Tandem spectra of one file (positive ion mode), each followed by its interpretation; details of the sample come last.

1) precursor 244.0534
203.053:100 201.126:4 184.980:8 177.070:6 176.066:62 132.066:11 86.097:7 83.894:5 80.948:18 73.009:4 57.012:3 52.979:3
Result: Not annotated. Elutes at 0.4 min.

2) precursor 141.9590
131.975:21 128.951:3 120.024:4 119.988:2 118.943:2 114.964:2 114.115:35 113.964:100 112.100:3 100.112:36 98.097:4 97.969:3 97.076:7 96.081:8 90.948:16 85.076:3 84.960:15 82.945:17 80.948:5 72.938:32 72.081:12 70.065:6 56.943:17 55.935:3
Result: Likely inorganic or metal-containing ion. Elutes at 0.4 min.

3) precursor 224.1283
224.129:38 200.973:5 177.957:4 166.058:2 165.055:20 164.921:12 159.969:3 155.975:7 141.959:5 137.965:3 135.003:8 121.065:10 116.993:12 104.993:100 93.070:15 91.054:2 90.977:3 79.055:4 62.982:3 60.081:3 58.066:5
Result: Ion formula probably C12H18NO3+. Some main peaks are unassigned, so the spectrum may be mixed. Elutes at 0.4 min.

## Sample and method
Organism: Homo sapiens
Mass spectrometer: Q Exactive
Material: serum
Dataset: U19 T1000 Serum Untargeted Metabolomics
